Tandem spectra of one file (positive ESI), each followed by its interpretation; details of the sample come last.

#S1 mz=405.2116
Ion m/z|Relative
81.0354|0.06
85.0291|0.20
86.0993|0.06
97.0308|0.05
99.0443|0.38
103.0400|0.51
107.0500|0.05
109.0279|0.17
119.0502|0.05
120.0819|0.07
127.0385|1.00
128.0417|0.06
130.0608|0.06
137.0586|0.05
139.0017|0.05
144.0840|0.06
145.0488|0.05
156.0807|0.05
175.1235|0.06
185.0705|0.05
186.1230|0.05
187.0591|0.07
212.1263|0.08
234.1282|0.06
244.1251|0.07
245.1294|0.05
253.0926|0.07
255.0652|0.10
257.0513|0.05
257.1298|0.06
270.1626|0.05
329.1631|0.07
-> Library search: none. No formula scored well. Small ions: 156.0807 C11H10N+, 99.0443 C5H7O2+, 85.0291 C4H5O2+. RT 280 s.

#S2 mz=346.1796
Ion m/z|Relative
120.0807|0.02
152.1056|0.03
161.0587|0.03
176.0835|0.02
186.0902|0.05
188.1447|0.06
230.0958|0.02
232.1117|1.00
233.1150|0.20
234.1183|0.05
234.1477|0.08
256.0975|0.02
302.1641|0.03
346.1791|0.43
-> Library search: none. Tentative formulas, best first: C15H28N3O4S+, score 0.13. RT 310 s.

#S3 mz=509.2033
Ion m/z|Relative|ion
120.0811|0.06|C8H10N+
123.0457|0.04|
181.0705|0.04|C6H13O6+
248.1067|0.11|C17H14NO+
263.0815|0.67|C16H11N2O2+
264.0836|0.17|
265.0912|0.06|
267.0993|0.04|
281.0918|0.50|C16H13N2O3+
282.0951|0.10|
291.0751|0.22|C14H13NO6+•
292.0759|0.07|
309.0865|1.00|C17H13N2O4+
310.0912|0.20|
362.1504|0.91|C21H20N3O3+ (loss of C5H9NO4)
363.1538|0.37|
364.1588|0.06|
369.1972|0.06|C25H25N2O+ (loss of CH4N2O6)
-> Ion C26H29N4O7+, likely [M+H]+ of C26H28N4O7; structure open. Confidence 0.82. RT 314 s.
Structure candidates for C26H28N4O7 [M+H]+, most likely first: CC(C)C(NC(=O)CN1C(=O)c2ccccc2N2C(=O)c3ccccc3C12)C(=O)NC(C(=O)O)C(C)O (in silico): 0.11; CC(C)C(NC(=O)c1cc2c([nH]c3ccccc32)c(-c2ccc(CO)o2)n1)C(=O)NC(C(=O)O)C(C)O (in silico): 0.03; not listed: 0.86

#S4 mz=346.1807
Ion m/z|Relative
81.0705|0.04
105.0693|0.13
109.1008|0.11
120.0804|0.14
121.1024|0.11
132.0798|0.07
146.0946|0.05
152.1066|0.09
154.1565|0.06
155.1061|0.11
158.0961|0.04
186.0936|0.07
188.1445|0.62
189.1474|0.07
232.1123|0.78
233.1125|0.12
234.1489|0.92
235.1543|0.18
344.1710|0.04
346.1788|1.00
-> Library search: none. No formula scored well. Small ions: 120.0804 C8H10N+, 109.1008 C8H13+, 105.0693 C8H9+. Commonly read as 120.0804 (phenylalanine immonium), though other structures fit. RT 315 s.

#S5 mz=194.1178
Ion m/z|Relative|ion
94.0649|0.06|C6H8N+ (loss of C5H8O2)
96.0439|0.11|C5H6NO+ (loss of C6H10O)
106.0652|0.26|C7H8N+ (loss of C4H8O2)
107.0504|0.25|
108.0118|0.05|
108.0450|0.29|C6H6NO+ (loss of C5H10O)
109.0533|0.13|C6H7NO+•
110.0248|0.16|
110.0701|0.14|
112.0411|0.08|
120.0435|0.17|
122.0599|0.10|C7H8NO+ (loss of C4H8O)
123.0434|0.17|C7H7O2+ (loss of C4H9N)
123.0686|0.17|C7H9NO+•
124.0389|0.09|C6H6NO2+ (loss of C5H10)
132.0394|0.07|
133.0519|0.56|C8H7NO+•
134.0590|0.98|
135.0438|0.28|C8H7O2+ (loss of C3H9N)
138.0657|1.00|
139.0684|0.07|
140.0326|0.09|
146.0609|0.55|C9H8NO+ (loss of C2H8O)
147.0679|0.27|C9H9NO+•
148.0732|0.10|
151.0611|0.09|
160.0763|0.22|C10H10NO+ (loss of CH6O)
161.0821|0.17|
174.0889|0.06|
176.1076|0.21|C11H14NO+ (loss of H2O)
194.1172|0.21|precursor
-> Ion C11H16NO2+, likely [M+H]+ of C11H15NO2; structure open. Confidence 0.97. RT 321 s.

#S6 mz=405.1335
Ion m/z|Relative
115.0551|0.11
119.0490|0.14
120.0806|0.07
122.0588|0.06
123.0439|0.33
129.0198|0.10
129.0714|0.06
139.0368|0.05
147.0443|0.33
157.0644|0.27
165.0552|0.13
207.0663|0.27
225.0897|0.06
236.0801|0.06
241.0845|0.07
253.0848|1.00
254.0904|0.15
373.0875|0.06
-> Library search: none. No formula scored well. Small ions: 120.0806 C8H10N+, 115.0551 C9H7+. RT 325 s.

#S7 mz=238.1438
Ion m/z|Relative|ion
108.0811|0.02|
109.0634|0.10|
119.0853|0.04|C9H11+ (loss of C4H9NO3)
121.0877|0.04|
135.1034|0.03|
136.1117|0.32|C9H14N+ (loss of C4H6O3)
137.0950|0.06|
137.1145|0.02|
148.0761|0.22|C9H10NO+ (loss of C4H10O2)
149.0801|0.04|
150.0959|0.02|
150.1260|0.08|
162.0926|0.03|
178.1225|1.00|C11H16NO+ (loss of C2H4O2)
179.1257|0.08|
238.1435|0.07|precursor
-> Ion formula probably C13H20NO3+. The call may need more than this one scan. Confidence 0.77. RT 326 s.

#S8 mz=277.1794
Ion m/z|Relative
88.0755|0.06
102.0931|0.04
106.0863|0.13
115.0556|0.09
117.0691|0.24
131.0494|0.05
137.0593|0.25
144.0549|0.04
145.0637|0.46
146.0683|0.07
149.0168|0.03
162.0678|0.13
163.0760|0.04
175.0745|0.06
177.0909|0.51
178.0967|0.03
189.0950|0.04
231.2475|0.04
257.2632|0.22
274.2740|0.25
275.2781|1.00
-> The ion is C17H25O3+. This scan alone may not settle the call. Some main peaks are unassigned, so the spectrum may be mixed. RT 346 s.

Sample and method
Source given for the study: food metagenome
Acquired on: maXis
This injection: extract: ethanol; material: Milk_chocolate_candy_plain; method: C18 RP-UHPLC, positive mode LC-MS/MS, Bruker maXis Impact; food description: aztec chocolate dome
Title: GFOP - Food - Plate22 grain complex
